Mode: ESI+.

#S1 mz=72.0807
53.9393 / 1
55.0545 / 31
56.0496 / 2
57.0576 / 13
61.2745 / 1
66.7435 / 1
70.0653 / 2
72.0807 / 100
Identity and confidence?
Composition C4H10N+; not identified further. Confidence 1.00. Eluted at 2.1 min.
Peak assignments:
  55.0545: C4H7+ loss of NH3
  56.0496: C3H6N+ loss of CH4
  72.0807: C4H10N+ (precursor)

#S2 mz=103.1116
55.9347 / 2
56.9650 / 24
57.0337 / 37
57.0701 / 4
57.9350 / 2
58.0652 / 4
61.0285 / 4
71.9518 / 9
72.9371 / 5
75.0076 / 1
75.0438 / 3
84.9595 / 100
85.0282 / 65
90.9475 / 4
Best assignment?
C6H15O+; most likely C6H14O as [M+H]+. No structure assigned. Much of the strong signal is not assigned to this ion. Eluted at 2.1 min.

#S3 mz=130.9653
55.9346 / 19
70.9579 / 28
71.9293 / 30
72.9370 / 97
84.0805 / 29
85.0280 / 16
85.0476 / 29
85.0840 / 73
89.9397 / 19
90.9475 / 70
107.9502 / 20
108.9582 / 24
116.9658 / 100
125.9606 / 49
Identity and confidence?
Reads as inorganic or metal-containing ion. Confidence 0.80. Eluted at 2.1 min.

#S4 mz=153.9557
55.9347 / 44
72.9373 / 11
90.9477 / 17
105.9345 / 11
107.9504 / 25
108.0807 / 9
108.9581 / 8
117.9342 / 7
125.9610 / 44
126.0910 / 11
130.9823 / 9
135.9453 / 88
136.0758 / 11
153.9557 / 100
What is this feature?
Reads as iron adduct ion (FeC2H5NO2Na+). Confidence 0.97. Eluted at 2.1 min.

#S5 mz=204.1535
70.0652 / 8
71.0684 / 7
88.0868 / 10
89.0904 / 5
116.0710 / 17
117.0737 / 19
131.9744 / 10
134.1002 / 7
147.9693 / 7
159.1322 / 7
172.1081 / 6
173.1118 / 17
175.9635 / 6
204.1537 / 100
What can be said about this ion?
Composition C8H19N4O2+; not identified further. The selected precursor is its M+1 isotope peak. Eluted at 2.1 min.

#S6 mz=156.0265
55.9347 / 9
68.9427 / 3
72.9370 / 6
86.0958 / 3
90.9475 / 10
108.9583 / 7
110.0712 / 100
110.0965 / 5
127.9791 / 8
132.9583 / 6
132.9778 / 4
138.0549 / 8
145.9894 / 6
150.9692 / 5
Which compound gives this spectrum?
Ion formula probably C4H7NNaO4+. This ion alone may not settle the call. Much of the strong signal is not assigned to this ion. Eluted at 2.1 min.

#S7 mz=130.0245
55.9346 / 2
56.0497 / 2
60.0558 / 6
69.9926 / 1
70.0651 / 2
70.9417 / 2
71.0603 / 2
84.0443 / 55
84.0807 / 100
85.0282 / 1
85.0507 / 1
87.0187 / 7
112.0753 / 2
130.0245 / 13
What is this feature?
C3H4N3O3+; most likely C3H3N3O3 as [M+H]+. No structure assigned. Much of the strong signal is not assigned to this ion. Eluted at 2.0 min.

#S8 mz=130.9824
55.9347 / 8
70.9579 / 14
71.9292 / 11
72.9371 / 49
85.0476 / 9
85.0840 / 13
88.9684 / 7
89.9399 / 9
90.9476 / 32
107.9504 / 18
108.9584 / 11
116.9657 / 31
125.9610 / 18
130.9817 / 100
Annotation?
Reads as inorganic or metal-containing ion. Confidence 0.80. Eluted at 2.1 min.

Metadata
Species: Homo sapiens
This injection: method: LC-MS/MS positive, data-dependent MS2 setting IE2; material: serum
Project: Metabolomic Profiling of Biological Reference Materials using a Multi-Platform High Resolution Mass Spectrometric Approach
